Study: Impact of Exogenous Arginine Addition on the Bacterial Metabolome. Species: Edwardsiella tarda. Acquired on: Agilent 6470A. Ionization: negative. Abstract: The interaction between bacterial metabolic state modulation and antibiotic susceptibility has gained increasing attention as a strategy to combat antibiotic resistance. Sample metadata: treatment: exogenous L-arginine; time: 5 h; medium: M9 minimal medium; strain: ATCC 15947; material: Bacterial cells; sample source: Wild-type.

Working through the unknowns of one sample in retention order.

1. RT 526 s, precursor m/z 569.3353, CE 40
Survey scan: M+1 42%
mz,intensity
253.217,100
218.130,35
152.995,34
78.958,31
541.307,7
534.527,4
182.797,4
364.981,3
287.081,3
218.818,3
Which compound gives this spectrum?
Ranked ion formulas (unconfirmed): C27H55O8P2- (score 0.47, explains 81%). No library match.

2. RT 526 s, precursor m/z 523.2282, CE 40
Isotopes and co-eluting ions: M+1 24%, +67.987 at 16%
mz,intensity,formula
227.201,100,C14H27O2-
455.241,100,
152.995,28,
78.958,13,O3P-
227.032,3,
Annotation?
A weak lead: LPG 14:0, C20H41O9P, [M-H+HCOONa]-. Another ion of the same compound would help confirm this.

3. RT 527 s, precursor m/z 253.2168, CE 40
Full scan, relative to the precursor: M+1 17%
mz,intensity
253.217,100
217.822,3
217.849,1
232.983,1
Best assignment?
Tentative composition C16H29O2-. Possibly formed in the source.

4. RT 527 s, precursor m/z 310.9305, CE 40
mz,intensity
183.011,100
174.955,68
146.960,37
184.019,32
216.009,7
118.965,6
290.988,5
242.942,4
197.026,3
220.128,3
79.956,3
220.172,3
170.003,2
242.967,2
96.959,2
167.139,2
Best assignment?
Reads as inorganic or metal-containing ion. A better scan would help confirm this. The spectrum may be mixed.

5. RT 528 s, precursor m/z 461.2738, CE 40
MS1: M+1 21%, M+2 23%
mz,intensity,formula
253.218,100,C16H29O2-
267.234,84,C17H31O2-
295.229,29,C18H31O3-
225.186,27,C14H25O2-
78.958,24,
59.013,24,C2H3O2-
83.021,20,
342.910,18,
128.962,17,
71.013,16,C3H3O2-
What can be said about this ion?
Tentative composition C23H41O9-.

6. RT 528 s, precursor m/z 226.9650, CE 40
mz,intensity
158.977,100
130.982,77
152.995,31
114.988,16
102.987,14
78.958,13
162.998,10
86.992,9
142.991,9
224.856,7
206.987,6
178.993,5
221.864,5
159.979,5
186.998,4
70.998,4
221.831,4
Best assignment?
Reads as inorganic or metal-containing ion. A better scan would help confirm this. The spectrum may be mixed.

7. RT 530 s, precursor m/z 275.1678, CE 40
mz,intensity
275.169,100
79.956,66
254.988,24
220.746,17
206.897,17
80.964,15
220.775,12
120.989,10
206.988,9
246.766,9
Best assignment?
Composition C14H27O3S-; not identified further. A better scan would help confirm this.

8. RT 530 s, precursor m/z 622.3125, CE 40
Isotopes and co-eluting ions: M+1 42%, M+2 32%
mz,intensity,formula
152.995,100,
78.958,40,O3P-
421.236,25,
622.315,17,precursor
96.969,7,H2O4P-
200.066,7,C7H10N3O4-
63.080,5,
458.387,5,
52.919,5,
448.520,4,
What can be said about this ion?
C27H49N3O11P-; most likely C27H50N3O11P as [M-H]-. No structure assigned.

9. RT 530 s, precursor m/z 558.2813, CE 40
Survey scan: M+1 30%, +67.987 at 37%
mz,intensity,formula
78.958,100,O3P-
152.995,76,
192.988,25,C3H7NaO6P-
540.270,17,C25H44NNaO8P-
290.041,16,
272.030,14,
218.872,11,
96.968,10,H2O4P-
443.220,9,
208.037,8,
498.261,8,
267.233,8,C17H31O2-
248.030,7,
218.846,5,
196.038,5,
118.950,4,
268.059,4,
160.961,3,
What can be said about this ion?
Probably LPS 19:1, C25H48NO9P, as [M+Na-2H]-. Another ion of the same compound would help confirm this.

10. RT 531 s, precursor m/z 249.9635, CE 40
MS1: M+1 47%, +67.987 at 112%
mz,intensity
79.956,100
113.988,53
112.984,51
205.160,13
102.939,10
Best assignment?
Reads as inorganic or metal-containing ion. A better scan would help confirm this.

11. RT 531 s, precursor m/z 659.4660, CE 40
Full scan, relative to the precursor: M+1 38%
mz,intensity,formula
253.217,100,C16H29O2-
255.233,38,C16H31O2-
659.464,15,precursor
78.958,6,O3P-
110.984,6,CH4O4P-
423.250,4,
227.201,3,
253.248,3,
167.011,3,
455.243,2,
152.995,2,
254.221,2,
Annotation?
C36H68O8P-; most likely C36H69O8P as [M-H]-. No structure assigned. Class: Glycerophospholipids.
Ranked candidates for C36H69O8P [M-H]-: CCCCC=CCCCCCCCCCC(=O)OC(COC(=O)CCCCCCCCCCCCCCC)COP(=O)(O)OC 0.29; something else 0.71

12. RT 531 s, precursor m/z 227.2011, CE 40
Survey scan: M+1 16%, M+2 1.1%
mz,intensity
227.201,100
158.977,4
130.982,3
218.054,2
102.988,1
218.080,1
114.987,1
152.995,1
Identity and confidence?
Tentative composition C14H27O2-. A better scan would help confirm this.

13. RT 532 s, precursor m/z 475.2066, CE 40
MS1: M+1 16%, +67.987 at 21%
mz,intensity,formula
152.995,100,
78.958,39,O3P-
407.221,38,
218.098,17,
218.071,16,
279.233,5,C18H31O2-
239.202,5,C15H27O2-
96.968,4,
171.006,3,
64.978,2,
Which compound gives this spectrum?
A weak lead: LPA 16:1, C19H37O7P, [M-H+HCOONa]-. Another ion of the same compound would help confirm this.

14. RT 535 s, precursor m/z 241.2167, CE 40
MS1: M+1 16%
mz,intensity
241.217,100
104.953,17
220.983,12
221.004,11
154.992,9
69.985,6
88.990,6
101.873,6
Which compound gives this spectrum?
Tentative composition C15H29O2-.

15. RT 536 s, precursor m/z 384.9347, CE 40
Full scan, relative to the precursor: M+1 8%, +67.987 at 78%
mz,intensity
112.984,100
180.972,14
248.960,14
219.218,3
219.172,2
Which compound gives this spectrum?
Probably not a sample metabolite as such: salt cluster ion, C6O6F9Na2-.
